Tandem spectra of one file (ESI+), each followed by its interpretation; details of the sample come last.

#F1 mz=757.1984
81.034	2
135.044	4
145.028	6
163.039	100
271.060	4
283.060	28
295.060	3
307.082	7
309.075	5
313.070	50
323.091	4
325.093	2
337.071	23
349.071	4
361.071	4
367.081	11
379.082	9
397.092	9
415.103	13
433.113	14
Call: Tentatively O=C(C=Cc1ccc(O)c(O)c1)OCC1OC(OC2C(c3c(O)cc4oc(-c5ccc(O)cc5)cc(=O)c4c3O)OC(CO)C(O)C2O)C(O)C(O)C1O or a related isomer (C36H36O18, [M+H]+). Likely class: Flavonoids. RT = 151 s.
Peak assignments: 433.113 C21H21O10+; 415.103 C21H19O9+; 397.092 C21H17O8+; 379.082 C21H15O7+; 367.081 C20H15O7+; 337.071 C19H13O6+; 323.091 C19H15O5+; 313.070 C17H13O6+; 309.075 C18H13O5+; 307.082 C15H15O7+; 283.060 C16H11O5+; 163.039 C9H7O3+; 145.028 C9H5O2+
Candidates for C36H36O18 [M+H]+, with the chance of each: 0.23 O=C(C=Cc1ccc(O)c(O)c1)OCC1OC(OC2C(c3c(O)cc4oc(-c5ccc(O)cc5)cc(=O)c4c3O)OC(CO)C(O)C2O)C(O)C(O)C1O; 0.08 Isovitexin 7-O-(6'''-caffeoyl)-glucopyranoside, O=C(C=Cc1ccc(O)c(O)c1)OCC1OC(Oc2cc3oc(-c4ccc(O)cc4)cc(=O)c3c(O)c2C2OC(CO)C(O)C(O)C2O)C(O)C(O)C1O; 0.69 not listed

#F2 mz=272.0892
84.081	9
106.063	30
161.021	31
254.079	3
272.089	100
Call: C13H15NNaO4+; most likely C13H15NO4 as [M+Na]+. No structure assigned. RT = 153 s.
Peak assignments: 272.089 precursor; 254.079 C13H13NNaO3+ (loss of H2O); 161.021 C7H6NaO3+ (loss of C6H9NO); 106.063 C5H9NNa+ (loss of C8H6O4); 84.081 C5H10N+ (loss of C8H5NaO4)
Candidates for C13H15NO4 [M+Na]+, with the chance of each: 0.17 1-(3-hydroxybenzoyl)piperidine-2-carboxylic acid, O=C(O)C1CCCCN1C(=O)c1cccc(O)c1; 0.83 not listed

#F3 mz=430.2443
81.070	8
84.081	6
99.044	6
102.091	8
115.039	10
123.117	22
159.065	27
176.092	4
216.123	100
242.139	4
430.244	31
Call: Likely COC(=O)CCC(=O)OCCN1C(C)(C)CC(OC(=O)CCC(=O)OC)CC1(C)C (C21H35NO8, [M+H]+). Likely class: Carboxylic acids and derivatives. RT = 157 s.
Peak assignments: 430.244 precursor; 216.123 C10H18NO4+; 159.065 C7H11O4+; 123.117 C9H15+; 115.039 C5H7O3+; 102.091 C5H12NO+; 99.044 C5H7O2+; 84.081 C5H10N+ tetrahydropyridinium (piperidine type); 81.070 C6H9+
Candidates for C21H35NO8 [M+H]+, with the chance of each: 0.78 COC(=O)CCC(=O)OCCN1C(C)(C)CC(OC(=O)CCC(=O)OC)CC1(C)C; 0.22 not listed

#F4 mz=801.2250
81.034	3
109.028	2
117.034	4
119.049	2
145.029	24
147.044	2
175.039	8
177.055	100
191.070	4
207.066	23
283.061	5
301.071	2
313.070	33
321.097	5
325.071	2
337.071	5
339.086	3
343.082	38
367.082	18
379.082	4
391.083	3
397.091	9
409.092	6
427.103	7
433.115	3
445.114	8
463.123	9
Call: Tentatively 6'''-O-Sinapoylsaponarin, COc1cc(C=CC(=O)OCC2OC(Oc3cc4oc(-c5ccc(O)cc5)cc(=O)c4c(O)c3C3OC(CO)C(O)C(O)C3O)C(O)C(O)C2O)cc(OC)c1O or a related isomer (C38H40O19, [M+H]+). Likely class: Flavonoids. RT = 157 s.
Peak assignments: 463.123 C22H23O11+; 445.114 C22H21O10+; 427.103 C22H19O9+; 409.092 C22H17O8+; 397.091 C21H17O8+; 379.082 C21H15O7+; 367.082 C20H15O7+; 343.082 C18H15O7+; 337.071 C19H13O6+; 321.097 C16H17O7+; 313.070 C17H13O6+; 283.061 C16H11O5+; 207.066 C11H11O4+; 177.055 C10H9O3+; 175.039 C10H7O3+; 145.029 C9H5O2+
Candidates for C38H40O19 [M+H]+, with the chance of each: 0.14 6'''-O-Sinapoylsaponarin, COc1cc(C=CC(=O)OCC2OC(Oc3cc4oc(-c5ccc(O)cc5)cc(=O)c4c(O)c3C3OC(CO)C(O)C(O)C3O)C(O)C(O)C2O)cc(OC)c1O; 0.09 2''-O-(6-sinapoylglucosyl)isovitexin, COc1cc(C=CC(=O)OCC2OC(OC3C(c4c(O)cc5oc(-c6ccc(O)cc6)cc(=O)c5c4O)OC(CO)C(O)C3O)C(O)C(O)C2O)cc(OC)c1O; 0.77 not listed

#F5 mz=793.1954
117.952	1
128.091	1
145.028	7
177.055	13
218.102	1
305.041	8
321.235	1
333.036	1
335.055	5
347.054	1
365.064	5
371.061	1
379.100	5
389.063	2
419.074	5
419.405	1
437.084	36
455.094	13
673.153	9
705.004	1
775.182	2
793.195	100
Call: Tentatively 6'''-Feruloylsaponarin, COc1cc(C=CC(=O)OCC2OC(Oc3cc4oc(-c5ccc(O)cc5)cc(=O)c4c(O)c3C3OC(CO)C(O)C(O)C3O)C(O)C(O)C2O)ccc1O or a related isomer (C37H38O18, [M+Na]+). Likely class: Flavonoids. RT = 159 s.
Peak assignments: 793.195 precursor; 775.182 C37H36NaO17+ (loss of H2O); 455.094 C21H20NaO10+; 437.084 C21H18NaO9+; 419.074 C21H16NaO8+; 389.063 C20H14NaO7+; 379.100 C16H20NaO9+; 365.064 C18H14NaO7+; 335.055 C19H11O6+; 305.041 C16H10NaO5+; 177.055 C10H9O3+; 145.028 C9H5O2+
Candidates for C37H38O18 [M+Na]+, with the chance of each: 0.27 2''-O-(6-feruloylglucosyl)isovitexin, COc1cc(C=CC(=O)OCC2OC(OC3C(c4c(O)cc5oc(-c6ccc(O)cc6)cc(=O)c5c4O)OC(CO)C(O)C3O)C(O)C(O)C2O)ccc1O; 0.12 6'''-Feruloylsaponarin, COc1cc(C=CC(=O)OCC2OC(Oc3cc4oc(-c5ccc(O)cc5)cc(=O)c4c(O)c3C3OC(CO)C(O)C(O)C3O)C(O)C(O)C2O)ccc1O; 0.61 not listed

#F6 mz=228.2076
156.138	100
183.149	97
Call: Best ion formula, uncertain: C12H26N3O+. RT = 169 s.
Peak assignments: 183.149 C10H19N2O+ (loss of C2H7N); 156.138 C9H18NO+ (loss of C3H8N2)

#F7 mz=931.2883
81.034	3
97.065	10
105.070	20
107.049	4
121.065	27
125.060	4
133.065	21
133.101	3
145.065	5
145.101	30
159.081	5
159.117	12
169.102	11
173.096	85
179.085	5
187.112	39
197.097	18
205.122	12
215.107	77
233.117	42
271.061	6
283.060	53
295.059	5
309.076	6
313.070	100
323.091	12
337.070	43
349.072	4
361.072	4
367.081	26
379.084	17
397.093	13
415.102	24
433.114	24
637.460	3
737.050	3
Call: Fragments with one fitting formula: 169.102 C13H13+, 159.117 C12H15+, 145.101 C11H13+, 121.065 C8H9O+, 105.070 C8H9+, 97.065 C6H9O+. RT = 187 s

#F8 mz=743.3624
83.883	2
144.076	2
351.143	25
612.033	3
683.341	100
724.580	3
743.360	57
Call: [M+Na]+ of C38H56O13; probably Cucurbitacin B 2-O-beta-D-glucoside, CC(=O)OC(C)(C)C=CC(=O)C(C)(O)C1C(O)CC2(C)C3CC=C4C(CC(OC5OC(CO)C(O)C(O)C5O)C(=O)C4(C)C)C3(C)C(=O)CC12C or a near isomer. Likely class: Steroids and steroid derivatives. RT = 222 s.
Peak assignments: 743.360 precursor; 683.341 C36H52NaO11+ (loss of C2H4O2)
Candidates for C38H56O13 [M+Na]+, with the chance of each: 0.17 Cucurbitacin B 2-O-beta-D-glucoside, CC(=O)OC(C)(C)C=CC(=O)C(C)(O)C1C(O)CC2(C)C3CC=C4C(CC(OC5OC(CO)C(O)C(O)C5O)C(=O)C4(C)C)C3(C)C(=O)CC12C; 0.04 CC(=O)OC1CC2(C)C3CC=C4C(CC(OC5OC(CO)C(O)C(O)C5O)C(=O)C4(C)C)C3(C)C(=O)CC2(C)C1C(C)(O)C(=O)C=CC(C)(C)O (in silico); 0.79 not listed

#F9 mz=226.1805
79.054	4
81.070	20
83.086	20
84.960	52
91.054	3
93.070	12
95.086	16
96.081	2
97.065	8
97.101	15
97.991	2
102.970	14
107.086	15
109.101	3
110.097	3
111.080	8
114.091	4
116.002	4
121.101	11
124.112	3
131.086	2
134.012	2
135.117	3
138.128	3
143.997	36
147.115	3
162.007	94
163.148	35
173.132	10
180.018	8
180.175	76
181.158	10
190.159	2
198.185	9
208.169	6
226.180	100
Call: Best ion formula, uncertain: C13H24NO2+. RT = 222 s.
Peak assignments: 226.180 precursor; 198.185 C12H24NO+ (loss of CO); 181.158 C12H21O+ (loss of CH3NO); 180.175 C12H22N+ (loss of CH2O2); 173.132 C13H17+ (loss of 2 H2O + NH3); 163.148 C12H19+ (loss of CH5NO2); 121.101 C9H13+ (loss of C4H11NO2); 111.080 C7H11O+ (loss of C6H13NO); 107.086 C8H11+ (loss of C5H13NO2); 97.101 C7H13+ (loss of C6H11NO2); 97.065 C6H9O+ (loss of C7H15NO); 95.086 C7H11+ (loss of C6H13NO2); 93.070 C7H9+ (loss of C6H15NO2); 83.086 C6H11+ (loss of C7H13NO2); 81.070 C6H9+ (loss of C7H15NO2)

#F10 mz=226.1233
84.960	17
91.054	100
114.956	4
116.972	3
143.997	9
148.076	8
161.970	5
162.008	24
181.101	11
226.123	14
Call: Best ion formula, uncertain: C15H16NO+. RT = 264 s.
Peak assignments: 226.123 precursor; 181.101 C14H13+ (loss of CH3NO); 148.076 C9H10NO+ (loss of C6H6); 91.054 C7H7+ (loss of C8H9NO)

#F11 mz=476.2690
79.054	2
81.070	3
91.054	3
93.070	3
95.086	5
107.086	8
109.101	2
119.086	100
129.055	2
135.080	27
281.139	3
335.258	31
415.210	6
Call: Tentative formulas, best first: C23H42NO7S+ 0.61. Assuming C23H42NO7S+: fragment formulas: 335.258 C21H35O3+, 135.080 C9H11O+, 119.086 C9H11+, 107.086 C8H11+, 95.086 C7H11+. RT = 288 s

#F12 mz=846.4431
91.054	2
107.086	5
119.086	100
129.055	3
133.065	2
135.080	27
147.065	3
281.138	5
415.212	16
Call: Fragments with one fitting formula: 135.080 C9H11O+, 119.086 C9H11+, 107.086 C8H11+. RT = 289 s

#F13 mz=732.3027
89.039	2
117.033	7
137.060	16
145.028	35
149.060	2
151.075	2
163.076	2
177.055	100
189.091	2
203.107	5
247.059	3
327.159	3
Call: [M+NH4]+ of C40H42O12; best candidate, uncertain: COc1cc(C=CC(=O)OCC(Cc2ccc(O)c(OC)c2)C(COC(=O)C=Cc2ccc(O)c(OC)c2)Cc2ccc(O)c(OC)c2)ccc1O. Likely class: Dibenzylbutane lignans. RT = 290 s.
Peak assignments: 203.107 C13H15O2+; 177.055 C10H9O3+; 145.028 C9H5O2+; 137.060 C8H9O2+; 117.033 C8H5O+
Candidates for C40H42O12 [M+NH4]+, with the chance of each: 0.65 COc1cc(C=CC(=O)OCC(Cc2ccc(O)c(OC)c2)C(COC(=O)C=Cc2ccc(O)c(OC)c2)Cc2ccc(O)c(OC)c2)ccc1O; 0.07 COc1ccc(C=CC(=O)OCC(Cc2ccc(O)c(OC)c2)C(COC(=O)C=Cc2ccc(O)c(OC)c2)Cc2ccc(O)c(OC)c2)cc1O; 0.28 not listed

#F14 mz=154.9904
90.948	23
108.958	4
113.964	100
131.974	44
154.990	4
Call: Reads as inorganic or metal-containing ion. RT = 293 s

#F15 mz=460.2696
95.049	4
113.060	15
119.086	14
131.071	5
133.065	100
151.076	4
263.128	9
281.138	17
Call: Best ion formula, uncertain: C26H38NO6+. RT = 300 s.
Peak assignments: 281.138 C15H21O5+ (loss of C11H17NO); 263.128 C15H19O4+ (loss of C11H19NO2); 151.076 C9H11O2+; 133.065 C9H9O+; 131.071 C6H11O3+; 119.086 C9H11+; 113.060 C6H9O2+; 95.049 C6H7O+

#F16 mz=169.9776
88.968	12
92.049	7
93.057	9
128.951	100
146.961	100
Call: Reads as inorganic or metal-containing ion. RT = 305 s

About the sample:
Source: Cucumis melo
Acquired on: Q Exactive
Run details: material: stem 2; treatment: Bacillus FZB42
Study: bacterized plants
Keywords: Bacterized plants
